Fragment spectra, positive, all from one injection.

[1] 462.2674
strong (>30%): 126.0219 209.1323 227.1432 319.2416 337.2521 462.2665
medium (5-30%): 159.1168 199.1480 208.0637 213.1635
Ion formula probably C26H40NO4S+. (p = 0.64). tR 262 s.
Assigned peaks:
126.0219: C2H8NO3S+
159.1168: C12H15+
199.1480: C15H19+
208.0637: C7H14NO4S+
209.1323: C16H17+
213.1635: C16H21+
227.1432: C16H19O+
319.2416: C24H31+ (C2H9NO4S lost)
337.2521: C24H33O+ (C2H7NO3S lost)
462.2665: precursor

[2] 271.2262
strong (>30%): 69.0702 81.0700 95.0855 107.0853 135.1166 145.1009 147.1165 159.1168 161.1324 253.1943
Ion formula probably C16H31O3+. (p = 0.66). tR 274 s.
Assigned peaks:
69.0702: C5H9+
81.0700: C6H9+ (C10H22O3 lost)
95.0855: C7H11+ (C9H20O3 lost)
107.0853: C8H11+ (C8H20O3 lost)
135.1166: C10H15+ (C6H16O3 lost)
145.1009: C11H13+ (C5H18O3 lost)
147.1165: C11H15+ (C5H16O3 lost)

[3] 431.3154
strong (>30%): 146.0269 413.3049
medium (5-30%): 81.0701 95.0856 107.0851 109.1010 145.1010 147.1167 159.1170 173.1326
Likely CC(CCCC(CO)C(=O)O)C1CCC2C3C(O)CC4CC(O)CCC4(C)C3CC(O)C12C or a close isomer (C27H46O6, [M+H-2H2O]+). Likely class: Steroids and steroid derivatives. (p = 0.89). tR 266 s.
Candidates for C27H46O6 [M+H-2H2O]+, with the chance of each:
CC(CCCC(CO)C(=O)O)C1CCC2C3C(O)CC4CC(O)CCC4(C)C3CC(O)C12C, p=0.16
CC(CCC(O)C(C)C(=O)O)C1CCC2C3C(O)CC4CC(O)CCC4(C)C3CC(O)C12C, p=0.07
CC(CC(O)CC(C)C1CCC2C3C(O)CC4CC(O)CCC4(C)C3CC(O)C12C)C(=O)O, p=0.04
other, p=0.73
Assigned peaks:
81.0701: C6H9+
95.0856: C7H11+
107.0851: C8H11+
109.1010: C8H13+
145.1010: C11H13+
147.1167: C11H15+
159.1170: C12H15+
173.1326: C13H17+
413.3049: C27H41O3+ (H2O lost)

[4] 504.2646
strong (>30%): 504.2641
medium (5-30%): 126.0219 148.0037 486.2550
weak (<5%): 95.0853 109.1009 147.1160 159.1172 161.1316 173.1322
Losses from the precursor: H2O to 486.2550. Fragments with one fitting formula: 173.1322 C13H17+, 159.1172 C12H15+, 109.1009 C8H13+, 95.0853 C7H11+. tR 270 s.

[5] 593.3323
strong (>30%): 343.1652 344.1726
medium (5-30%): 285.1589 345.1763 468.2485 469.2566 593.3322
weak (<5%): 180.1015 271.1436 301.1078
C33H45N4O6+; most likely C33H44N4O6 as [M+H]+. No structure assigned. Likely class: Tetrapyrroles and derivatives. (p = 0.74). tR 259 s.
Candidates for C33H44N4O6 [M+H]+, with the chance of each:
CCC1=C(C)C(Cc2[nH]c(C=C3N=C(CC4NC(=O)C(C)C4CC)C(C)=C3CCC(=O)O)c(CCC(=O)O)c2C)NC1=O (in silico), p=0.16
other, p=0.84
Assigned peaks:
285.1589: C17H21N2O2+
343.1652: C19H23N2O4+
344.1726: C19H24N2O4+•
468.2485: C26H34N3O5+ (C7H11NO lost)
593.3322: precursor

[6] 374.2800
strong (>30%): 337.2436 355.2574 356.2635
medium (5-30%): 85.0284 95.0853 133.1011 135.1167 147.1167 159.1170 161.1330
Fragments with one fitting formula: 161.1330 C12H17+, 159.1170 C12H15+, 147.1167 C11H15+, 135.1167 C10H15+, 133.1011 C10H13+, 95.0853 C7H11+, 85.0284 C4H5O2+. tR 278 s.

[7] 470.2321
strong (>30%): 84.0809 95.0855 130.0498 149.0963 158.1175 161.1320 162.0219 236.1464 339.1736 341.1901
Losses from the precursor: C5H7NO3 to 341.1901. Fragments with one fitting formula: 161.1320 C12H17+, 158.1175 C8H16NO2+, 149.0963 C10H13O+, 130.0498 C5H8NO3+, 95.0855 C7H11+, 84.0809 C5H10N+. Often a marker: 84.0809 (lysine or pipecolate immonium); isomers are possible. tR 258 s.

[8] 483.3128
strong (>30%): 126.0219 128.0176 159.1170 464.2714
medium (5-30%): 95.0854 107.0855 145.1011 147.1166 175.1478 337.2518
Fragments with one fitting formula: 159.1170 C12H15+, 147.1166 C11H15+, 145.1011 C11H13+, 107.0855 C8H11+, 95.0854 C7H11+. tR 266 s.

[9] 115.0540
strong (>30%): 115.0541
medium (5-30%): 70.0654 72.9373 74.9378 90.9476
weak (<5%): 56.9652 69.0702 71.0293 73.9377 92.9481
Unassigned. tR 283 s.

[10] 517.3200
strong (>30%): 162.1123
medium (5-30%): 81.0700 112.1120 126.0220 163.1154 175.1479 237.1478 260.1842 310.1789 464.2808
Fragments with one fitting formula: 162.1123 C7H16NO3+, 112.1120 C7H14N+, 81.0700 C6H9+. tR 281 s.

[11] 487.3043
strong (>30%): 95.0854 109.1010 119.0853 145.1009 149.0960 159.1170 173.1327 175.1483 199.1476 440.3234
Ion formula probably C29H43O6+. A better scan would help confirm this. (p = 0.87). tR 285 s.
Assigned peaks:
95.0854: C7H11+
109.1010: C8H13+
119.0853: C9H11+
145.1009: C11H13+
149.0960: C10H13O+
159.1170: C12H15+
173.1327: C13H17+
175.1483: C13H19+
199.1476: C15H19+

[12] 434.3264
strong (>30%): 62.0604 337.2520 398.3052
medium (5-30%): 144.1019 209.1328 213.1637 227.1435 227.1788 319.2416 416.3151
Likely CC(CCC(=O)OCCN)C1CCC2C3C(O)CC4CC(O)CCC4(C)C3CC(O)C12C or a close isomer (C26H45NO5, [M+H-H2O]+). Likely class: Steroids and steroid derivatives. (p = 0.77). tR 266 s.
Candidates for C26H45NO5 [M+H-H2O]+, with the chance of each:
CC(CCC(=O)OCCN)C1CCC2C3C(O)CC4CC(O)CCC4(C)C3CC(O)C12C, p=0.40
CC(CCC(=O)NCCO)C1CCC2C3C(O)CC4CC(O)CCC4(C)C3CC(O)C12C (in silico), p=0.04
other, p=0.56
Assigned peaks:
62.0604: C2H8NO+
144.1019: C7H14NO2+
209.1328: C16H17+
213.1637: C16H21+
227.1435: C16H19O+
227.1788: C17H23+
319.2416: C24H31+ (C2H13NO4 lost)
337.2520: C24H33O+ (C2H11NO3 lost)
398.3052: C26H40NO2+ (2 H2O lost)
416.3151: C26H42NO3+ (H2O lost)

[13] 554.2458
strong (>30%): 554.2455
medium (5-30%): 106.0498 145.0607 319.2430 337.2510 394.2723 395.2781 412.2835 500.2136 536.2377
Losses from the precursor: 3 H2O to 500.2136. Fragments with one fitting formula: 145.0607 C5H9N2O3+, 106.0498 C3H8NO3+. Ranked ion formulas (unconfirmed): C27H37N3NaO8+ (score 0.32, explains 86%). tR 257 s.

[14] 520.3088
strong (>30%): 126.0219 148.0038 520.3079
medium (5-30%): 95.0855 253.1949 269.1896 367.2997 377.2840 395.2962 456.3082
C27H47NNaO5S+; most likely C27H47NO5S as [M+Na]+. No structure assigned. Likely class: Steroids and steroid derivatives. Another ion of the same compound would help confirm this. (p = 0.73). tR 261 s.
Assigned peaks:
95.0855: C7H11+
126.0219: C2H8NO3S+
377.2840: C22H42NaOS+ (C5H5NO4 lost)
456.3082: C26H43NNaO4+ (CH4OS lost)
520.3079: precursor

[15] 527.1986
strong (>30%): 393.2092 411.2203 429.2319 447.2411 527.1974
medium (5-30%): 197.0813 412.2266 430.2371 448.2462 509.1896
Losses from the precursor: H2O to 509.1896, SO3 to 447.2411. tR 257 s.

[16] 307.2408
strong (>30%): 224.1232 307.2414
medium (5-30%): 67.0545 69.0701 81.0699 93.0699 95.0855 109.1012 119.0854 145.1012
Fragments with one fitting formula: 145.1012 C11H13+, 119.0854 C9H11+, 109.1012 C8H13+, 95.0855 C7H11+, 93.0699 C7H9+, 81.0699 C6H9+, 69.0701 C5H9+, 67.0545 C5H7+. tR 281 s.

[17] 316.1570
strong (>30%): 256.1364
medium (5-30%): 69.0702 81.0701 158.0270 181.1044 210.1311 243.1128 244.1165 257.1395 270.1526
Losses from the precursor: CH2O2 to 270.1526, C2H4O2 to 256.1364. Ranked ion formulas (unconfirmed): C15H26NO4S+ (score 0.83, explains 77%). If right, neutral C15H25NO4S, [M+H]+. If C15H26NO4S+: peaks explained: 270.1526 C14H24NO2S+, 256.1364 C13H22NO2S+, 210.1311 C12H20NS+, 181.1044 C11H17S+, 158.0270 C6H8NO2S+, 81.0701 C6H9+, 69.0702 C5H9+. tR 256 s.

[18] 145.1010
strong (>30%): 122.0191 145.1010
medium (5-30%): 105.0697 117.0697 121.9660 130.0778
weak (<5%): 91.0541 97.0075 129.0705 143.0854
Ion formula C11H13+; adduct and structure open. tR 279 s.

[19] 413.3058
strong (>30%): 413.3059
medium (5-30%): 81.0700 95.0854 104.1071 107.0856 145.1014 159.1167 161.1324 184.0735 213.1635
Fragments with one fitting formula: 161.1324 C12H17+, 159.1167 C12H15+, 145.1014 C11H13+, 107.0856 C8H11+, 104.1071 C5H14NO+, 95.0854 C7H11+, 81.0700 C6H9+. Often a marker: 104.1071 (choline); isomers are possible. tR 265 s.

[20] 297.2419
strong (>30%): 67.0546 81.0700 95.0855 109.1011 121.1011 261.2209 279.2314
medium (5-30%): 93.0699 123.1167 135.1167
A weak lead: FA 18:1;O2, C18H34O4, [M+H-H2O]+. (p = 0.55). tR 262 s.
Assigned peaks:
67.0546: C5H7+
81.0700: C6H9+
93.0699: C7H9+
95.0855: C7H11+
109.1011: C8H13+ (C10H20O3 lost)
121.1011: C9H13+ (C9H20O3 lost)
123.1167: C9H15+ (C9H18O3 lost)
135.1167: C10H15+ (C8H18O3 lost)
261.2209: C18H29O+ (2 H2O lost)
279.2314: C18H31O2+ (H2O lost)

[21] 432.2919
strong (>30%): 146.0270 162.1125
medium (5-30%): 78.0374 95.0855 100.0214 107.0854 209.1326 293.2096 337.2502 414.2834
Fragments with one fitting formula: 162.1125 C7H16NO3+, 107.0854 C8H11+, 95.0855 C7H11+. tR 262 s.

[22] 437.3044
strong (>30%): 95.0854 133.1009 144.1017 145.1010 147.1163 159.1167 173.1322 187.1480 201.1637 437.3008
Fragments with one fitting formula: 173.1322 C13H17+, 159.1167 C12H15+, 147.1163 C11H15+, 145.1010 C11H13+, 144.1017 C7H14NO2+, 133.1009 C10H13+, 95.0854 C7H11+. tR 284 s.

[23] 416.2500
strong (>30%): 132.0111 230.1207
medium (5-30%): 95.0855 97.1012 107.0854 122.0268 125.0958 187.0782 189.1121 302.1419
Fragments with one fitting formula: 125.0958 C8H13O+, 107.0854 C8H11+, 97.1012 C7H13+, 95.0855 C7H11+. tR 273 s.

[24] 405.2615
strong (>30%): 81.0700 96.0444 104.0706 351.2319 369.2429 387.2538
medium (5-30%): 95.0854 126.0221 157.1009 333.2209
Fragments with one fitting formula: 157.1009 C12H13+, 104.0706 C4H10NO2+, 96.0444 C5H6NO+, 95.0854 C7H11+, 81.0700 C6H9+. tR 264 s.

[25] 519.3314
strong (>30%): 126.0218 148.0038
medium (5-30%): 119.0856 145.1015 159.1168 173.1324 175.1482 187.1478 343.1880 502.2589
C30H47O7+; most likely C30H46O7 as [M+H]+. No structure assigned. (p = 0.89). tR 265 s.
Assigned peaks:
119.0856: C9H11+
145.1015: C11H13+
159.1168: C12H15+
173.1324: C13H17+
175.1482: C13H19+
187.1478: C14H19+

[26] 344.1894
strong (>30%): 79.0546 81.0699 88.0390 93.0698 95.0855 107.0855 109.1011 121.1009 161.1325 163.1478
C17H30NO4S+; most likely C17H29NO4S as [M+H]+. No structure assigned. (p = 0.71). tR 285 s.
Assigned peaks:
79.0546: C6H7+
81.0699: C6H9+
88.0390: C3H6NO2+
93.0698: C7H9+
95.0855: C7H11+
107.0855: C8H11+
109.1011: C8H13+
121.1009: C9H13+
161.1325: C12H17+ (C5H13NO4S lost)
163.1478: C12H19+ (C5H11NO4S lost)

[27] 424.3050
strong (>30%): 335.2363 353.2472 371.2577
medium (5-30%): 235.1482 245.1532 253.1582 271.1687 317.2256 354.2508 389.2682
Tentatively 7-Ketodeoxycholic acid, CC(CCC(=O)O)C1CCC2C3C(=O)CC4CC(O)CCC4(C)C3CC(O)C12C (C24H38O5, [M+NH4]+). Likely class: Steroids and steroid derivatives. (p = 0.67). tR 278 s.
Candidates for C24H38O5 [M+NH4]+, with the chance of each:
7-Ketodeoxycholic acid, CC(CCC(=O)O)C1CCC2C3C(=O)CC4CC(O)CCC4(C)C3CC(O)C12C, p=0.67
other, p=0.33
Assigned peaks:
335.2363: C24H31O+ (H11NO4 lost)
353.2472: C24H33O2+ (H9NO3 lost)
371.2577: C24H35O3+ (2 H2O + NH3 lost)
389.2682: C24H37O4+ (H2O + NH3 lost)

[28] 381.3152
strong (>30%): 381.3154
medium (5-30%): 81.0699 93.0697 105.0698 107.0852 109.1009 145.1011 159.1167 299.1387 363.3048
Ion formula probably C27H41O+. (p = 0.57). tR 266 s.
Assigned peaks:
81.0699: C6H9+
93.0697: C7H9+
105.0698: C8H9+
107.0852: C8H11+
109.1009: C8H13+
145.1011: C11H13+
159.1167: C12H15+
363.3048: C27H39+ (H2O lost)
381.3154: precursor

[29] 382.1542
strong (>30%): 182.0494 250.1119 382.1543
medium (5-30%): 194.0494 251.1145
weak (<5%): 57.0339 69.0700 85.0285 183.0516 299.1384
Likely CSc1nc(NCC=C(C)C)c2ncn(C3OC(CO)C(O)C3O)c2n1 (C16H23N5O4S, [M+H]+). Likely class: Purine nucleosides. (p = 0.75). tR 258 s.
Candidates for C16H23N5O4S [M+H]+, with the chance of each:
CSc1nc(NCC=C(C)C)c2ncn(C3OC(CO)C(O)C3O)c2n1, p=0.75
other, p=0.25
Assigned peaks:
182.0494: C6H8N5S+
194.0494: C7H8N5S+ (C9H16O4 lost)
250.1119: C11H16N5S+ (*n1cnc2c(NCC=C(C)C)nc(SC)nc21)
382.1543: precursor

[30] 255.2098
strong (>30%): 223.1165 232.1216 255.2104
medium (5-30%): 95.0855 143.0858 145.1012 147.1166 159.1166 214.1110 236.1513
Ion formula probably C19H27+. A better scan would help confirm this. tR 277 s.

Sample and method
Organism or sample type: Mus musculus
MS platform: Q Exactive
Study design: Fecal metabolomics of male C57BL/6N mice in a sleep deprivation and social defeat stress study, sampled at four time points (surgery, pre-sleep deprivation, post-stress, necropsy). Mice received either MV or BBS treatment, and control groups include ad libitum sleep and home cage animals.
Treatment: MV
Latitude and longitude as deposited: 42.06 N, 87.67 W
Strain: C57BL/6N
Sleep: sleep deprivation
Material: stool
Time: necropsy
Method: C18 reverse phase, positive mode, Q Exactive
Extract: methanol-water (1:1)
Data set: ONR Primary - Stool
MassIVE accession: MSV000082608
